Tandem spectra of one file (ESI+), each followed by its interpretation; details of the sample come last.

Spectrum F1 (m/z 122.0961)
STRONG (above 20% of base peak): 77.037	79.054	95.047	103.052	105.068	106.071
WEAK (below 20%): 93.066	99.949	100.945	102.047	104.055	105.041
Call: Best ion formula, uncertain: C8H12N+. This scan alone may not settle the call. RT 84 s.

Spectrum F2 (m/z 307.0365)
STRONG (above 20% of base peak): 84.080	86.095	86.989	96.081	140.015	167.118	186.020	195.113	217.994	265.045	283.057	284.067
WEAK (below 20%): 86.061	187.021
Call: Fragments with one fitting formula: 96.081 C6H10N+, 86.061 C4H8NO+, 84.080 C5H10N+. Possible markers: 84.080 (lysine or pipecolate immonium). RT 85 s.

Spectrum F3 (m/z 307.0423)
STRONG (above 20% of base peak): 84.080 [C5H10N+]	140.014	184.030 [C7H8N2O2S+•]	186.022 [C7H8NO3S+ (C3H7NO2S lost)]	217.995 [C7H8NO3S2+ (C3H7NO2 lost)]
WEAK (below 20%): 86.987	112.019	132.012 [C4H6NO2S+ (C6H9NO3S lost)]	141.019	142.033	158.029	167.116	194.985	301.071
Call: C10H15N2O5S2+; most likely C10H14N2O5S2 as [M+H]+. No structure assigned. This scan alone may not settle the call. (p = 0.72). RT 87 s.

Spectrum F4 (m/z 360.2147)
STRONG (above 20% of base peak): 86.059 [C4H8NO+]	86.096 [C5H12N+]	143.117 [C7H15N2O+]	189.087 [C7H13N2O4+ (C9H17NO2 lost)]
WEAK (below 20%): 129.101	144.120	148.058	190.091	206.075
Call: C16H30N3O6+; most likely C16H29N3O6 as [M+H]+. No structure assigned. This scan alone may not settle the call. (p = 0.75). RT 90 s.
Ranked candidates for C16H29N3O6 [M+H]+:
Leu-Val-Glu, CC(C)CC(N)C(=O)NC(C(=O)NC(CCC(=O)O)C(=O)O)C(C)C 0.09
Val-Ile-Glu, CCC(C)C(NC(=O)C(N)C(C)C)C(=O)NC(CCC(=O)O)C(=O)O 0.07
Ile-Val-Glu, CCC(C)C(N)C(=O)NC(C(=O)NC(CCC(=O)O)C(=O)O)C(C)C 0.06
none of these 0.78

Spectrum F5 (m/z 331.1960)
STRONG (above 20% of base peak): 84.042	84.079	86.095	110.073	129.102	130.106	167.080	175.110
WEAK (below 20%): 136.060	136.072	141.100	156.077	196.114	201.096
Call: Best ion formula, uncertain: C14H27N4O5+. This scan alone may not settle the call. RT 92 s.

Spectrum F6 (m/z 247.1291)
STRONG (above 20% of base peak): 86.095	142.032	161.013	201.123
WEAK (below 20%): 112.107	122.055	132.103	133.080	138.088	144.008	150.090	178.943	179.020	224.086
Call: Ion formula C10H19N2O5+; adduct and structure open. This scan alone may not settle the call. Much of the strong signal is not assigned to this ion. RT 93 s.

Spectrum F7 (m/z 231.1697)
STRONG (above 20% of base peak): 86.096 [C5H12N+ (C6H11NO3 lost)]
WEAK (below 20%): 82.061	84.079	87.101	91.053	97.967	98.024 [C4H4NO2+ (C7H19NO lost)]	108.057	127.079	142.052	154.943	169.096	201.981	229.142
Call: C11H23N2O3+; most likely C11H22N2O3 as [M+H]+. No structure assigned. Class: Carboxylic acids and derivatives. (p = 0.78). RT 94 s.

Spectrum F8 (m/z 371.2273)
STRONG (above 20% of base peak): 84.080 [C5H10N+]	86.096 [C5H12N+]	129.103 [C6H13N2O+]	130.086 [C6H12NO2+]	147.112 [C6H15N2O2+]	197.126	241.126	371.226 [C17H31N4O5+ (precursor)]
WEAK (below 20%): 84.043	111.090	166.079	198.128	215.135	317.656
Call: Ion formula C17H31N4O5+; adduct and structure open. This scan alone may not settle the call. (p = 0.95). RT 96 s.

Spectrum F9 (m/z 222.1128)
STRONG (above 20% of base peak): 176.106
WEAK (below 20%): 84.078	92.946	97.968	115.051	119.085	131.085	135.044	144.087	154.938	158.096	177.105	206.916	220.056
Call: C12H16NO3+; most likely C12H15NO3 as [M+H]+. No structure assigned. RT 97 s.

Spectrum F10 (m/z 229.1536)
STRONG (above 20% of base peak): 86.095 [C5H12N+ (C6H9NO3 lost)]
WEAK (below 20%): 84.080	85.038	93.071 [C7H9+ (C4H12N2O3 lost)]	110.071	113.033	113.108 [C6H13N2+ (C5H8O3 lost)]	133.077	141.101	142.105	163.154	169.095	181.096	229.157 [C11H21N2O3+ (precursor)]
Call: Ion formula C11H21N2O3+; adduct and structure open. This scan alone may not settle the call. (p = 0.93). RT 98 s.

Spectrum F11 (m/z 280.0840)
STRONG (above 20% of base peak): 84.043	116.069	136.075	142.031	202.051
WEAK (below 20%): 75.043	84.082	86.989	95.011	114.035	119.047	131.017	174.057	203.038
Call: Ion formula C10H18NO6S+; adduct and structure open. This scan alone may not settle the call. RT 98 s.

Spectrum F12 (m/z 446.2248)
STRONG (above 20% of base peak): 86.059 [C4H8NO+]	86.095	143.081 [C6H11N2O2+]	143.117 [C7H15N2O+]	171.078 [C10H9N3+•]	171.112 [C8H15N2O2+]	276.120
WEAK (below 20%): 127.085	169.096 [C8H13N2O2+]	189.079 [C11H11NO2+•]	231.100 [C12H13N3O2+•]	240.109	258.101	277.117
Call: C18H32N5O8+; most likely C18H31N5O8 as [M+H]+. No structure assigned. This scan alone may not settle the call. (p = 0.78). RT 98 s.

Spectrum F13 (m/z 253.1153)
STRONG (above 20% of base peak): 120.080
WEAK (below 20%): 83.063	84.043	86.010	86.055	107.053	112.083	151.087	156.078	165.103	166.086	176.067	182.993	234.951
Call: Unassigned. RT 98 s.

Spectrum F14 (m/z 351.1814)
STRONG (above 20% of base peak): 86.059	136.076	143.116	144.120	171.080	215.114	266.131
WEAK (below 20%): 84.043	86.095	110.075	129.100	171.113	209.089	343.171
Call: Best ion formula, uncertain: C19H28ClN2O2+. This scan alone may not settle the call. Much of the strong signal is not assigned to this ion. RT 100 s.

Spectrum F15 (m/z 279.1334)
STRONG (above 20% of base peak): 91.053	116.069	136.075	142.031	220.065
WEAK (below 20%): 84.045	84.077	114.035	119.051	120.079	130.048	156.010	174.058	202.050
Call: Ion formula C14H19N2O4+; adduct and structure open. This scan alone may not settle the call. RT 101 s.

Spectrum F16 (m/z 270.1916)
STRONG (above 20% of base peak): 98.058	138.129	166.123 [C10H16NO+ (C2H8N4O lost)]	183.148 [C10H19N2O+ (C2H5N3O lost)]	211.142 [C9H17N5O+•]
WEAK (below 20%): 84.081 [C5H10N+ (C7H14N4O2 lost)]	85.039 [C3H5N2O+ (C9H19N3O lost)]	86.096 [C5H12N+ (C7H12N4O2 lost)]	110.070	112.086	124.077 [C7H10NO+ (C5H14N4O lost)]	141.101 [C7H13N2O+ (C5H11N3O lost)]	212.143	225.168
Call: Tentatively cyclo(L-Leu-Arg), CC(C)CC1NC(=O)C(CCCNC(=N)N)NC1=O or a related isomer (C12H23N5O2, [M+H]+). Class: Carboxylic acids and derivatives. (p = 0.51). RT 103 s.
Ranked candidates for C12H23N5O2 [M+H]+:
cyclo(L-Leu-Arg), CC(C)CC1NC(=O)C(CCCNC(=N)N)NC1=O 0.44
CCC(C)C1NC(=O)C(CCCNC(=N)N)NC1=O (in silico) 0.07
none of these 0.49

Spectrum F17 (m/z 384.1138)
STRONG (above 20% of base peak): 126.036	136.072 [C3H10N3O3+]	162.077 [C7H8N5+]	206.067	252.071
WEAK (below 20%): 86.055	87.060	115.087 [C5H11N2O+]	130.048	158.095 [C11H12N+]	165.058 [C12H7N+•]	192.049	234.067	384.117 [C14H18N5O8+ (precursor)]
Call: Tentatively S-N6-succinyladenosine, O=C(O)CC(Nc1ncnc2c1ncn2C1OC(CO)C(O)C1O)C(=O)O (C14H17N5O8, [M+H]+). (p = 0.50). RT 104 s.
Ranked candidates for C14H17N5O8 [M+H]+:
S-N6-succinyladenosine, O=C(O)CC(Nc1ncnc2c1ncn2C1OC(CO)C(O)C1O)C(=O)O 0.50
none of these 0.50

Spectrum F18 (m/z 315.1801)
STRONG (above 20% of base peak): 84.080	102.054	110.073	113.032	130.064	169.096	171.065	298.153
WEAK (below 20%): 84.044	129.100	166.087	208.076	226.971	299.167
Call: Best ion formula, uncertain: C17H23N4O2+. This scan alone may not settle the call. Much of the strong signal is not assigned to this ion. RT 104 s.

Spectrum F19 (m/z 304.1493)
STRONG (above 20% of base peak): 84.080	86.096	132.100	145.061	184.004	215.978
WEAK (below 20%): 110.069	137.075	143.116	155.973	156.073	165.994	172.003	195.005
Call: Best ion formula, uncertain: C12H22N3O6+. This scan alone may not settle the call. Much of the strong signal is not assigned to this ion. RT 109 s.

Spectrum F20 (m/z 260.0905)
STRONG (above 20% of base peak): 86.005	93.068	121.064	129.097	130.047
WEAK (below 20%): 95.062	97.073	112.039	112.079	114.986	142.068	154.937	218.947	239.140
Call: Best ion formula, uncertain: C14H14NO4+. This scan alone may not settle the call. Much of the strong signal is not assigned to this ion. RT 111 s.

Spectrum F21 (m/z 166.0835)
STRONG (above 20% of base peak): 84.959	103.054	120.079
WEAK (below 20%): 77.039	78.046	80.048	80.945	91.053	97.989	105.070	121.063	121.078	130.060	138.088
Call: Precursor loses CH2O2 to 120.079. Fragments with one fitting formula: 103.054 C8H7+, 91.053 C7H7+. RT 114 s.

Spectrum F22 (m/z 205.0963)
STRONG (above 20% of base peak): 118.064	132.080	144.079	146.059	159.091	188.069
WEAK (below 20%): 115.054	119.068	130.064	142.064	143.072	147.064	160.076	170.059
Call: Ion formula C11H13N2O2+; adduct and structure open. This scan alone may not settle the call. RT 115 s.

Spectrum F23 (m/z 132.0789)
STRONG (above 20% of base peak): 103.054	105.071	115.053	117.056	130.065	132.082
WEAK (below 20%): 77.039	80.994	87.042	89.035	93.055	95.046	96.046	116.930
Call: Precursor loses NH3 to 115.053. Fragments with one fitting formula: 130.065 C9H8N+, 115.053 C9H7+, 103.054 C8H7+, 93.055 C3H9O3+, 77.039 C6H5+. Possible markers: 130.065 (indole methylene). RT 121 s.

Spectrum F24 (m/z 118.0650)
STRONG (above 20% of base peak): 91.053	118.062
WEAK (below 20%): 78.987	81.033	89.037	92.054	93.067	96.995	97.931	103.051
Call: Ion formula C8H8N+; adduct and structure open. This scan alone may not settle the call. RT 121 s.

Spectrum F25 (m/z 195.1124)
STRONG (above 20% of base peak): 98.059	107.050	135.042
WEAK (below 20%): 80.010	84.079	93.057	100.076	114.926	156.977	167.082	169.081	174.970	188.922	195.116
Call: Ion formula C10H15N2O2+; adduct and structure open. This scan alone may not settle the call. Much of the strong signal is not assigned to this ion. RT 128 s.

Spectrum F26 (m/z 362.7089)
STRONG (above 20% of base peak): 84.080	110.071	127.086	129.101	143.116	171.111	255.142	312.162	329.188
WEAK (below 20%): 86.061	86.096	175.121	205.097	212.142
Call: Fragments with one fitting formula: 110.071 C5H8N3+, 86.096 C5H12N+, 84.080 C5H10N+. Possible markers: 110.071 (histidine immonium), 86.096 (leucine or isoleucine immonium), 84.080 (lysine or pipecolate immonium). RT 132 s.

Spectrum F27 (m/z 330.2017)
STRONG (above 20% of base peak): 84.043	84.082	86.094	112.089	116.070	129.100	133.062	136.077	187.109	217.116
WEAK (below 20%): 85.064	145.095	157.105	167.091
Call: Best ion formula, uncertain: C15H28N3O5+. This scan alone may not settle the call. RT 133 s.

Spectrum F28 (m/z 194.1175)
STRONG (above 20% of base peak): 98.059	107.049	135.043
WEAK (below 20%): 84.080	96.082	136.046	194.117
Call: Ion formula C11H16NO2+; adduct and structure open. This scan alone may not settle the call. RT 133 s.

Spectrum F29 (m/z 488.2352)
STRONG (above 20% of base peak): 86.059	143.080	171.075 [C5H9N5O2+•]	205.080	318.129 [C12H20N3O7+ (C8H14N2O2 lost)]
WEAK (below 20%): 84.081 [C5H10N+]	86.095 [C5H12N+]	110.069	129.101	143.116	172.080	189.087 [C7H13N2O4+]	300.118 [C12H18N3O6+ (C8H16N2O3 lost)]	319.133
Call: Tentatively CC(C)CC(NC(=O)CN)C(=O)N1CC(O)CC1C(=O)NCC(=O)NC(CCC(=O)O)C(=O)O or a related isomer (C20H33N5O9, [M+H]+). (p = 0.51). RT 135 s.
Ranked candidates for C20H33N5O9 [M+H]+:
CC(C)CC(NC(=O)CN)C(=O)N1CC(O)CC1C(=O)NCC(=O)NC(CCC(=O)O)C(=O)O 0.41
CCC(C)C(NC(=O)CN)C(=O)N1CC(O)CC1C(=O)NCC(=O)NC(CCC(=O)O)C(=O)O (in silico) 0.04
none of these 0.55

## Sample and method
Mass spectrometer: maXis
Run details: medium: fecal culture medium with bile salts; method: polar C18 reverse phase, positive ESI, maXis Q-ToF; strain: Bacteroides dorei 5_1_36/D4; time: 72 h anaerobic incubation; extract: methanol; run type: medium control
Study: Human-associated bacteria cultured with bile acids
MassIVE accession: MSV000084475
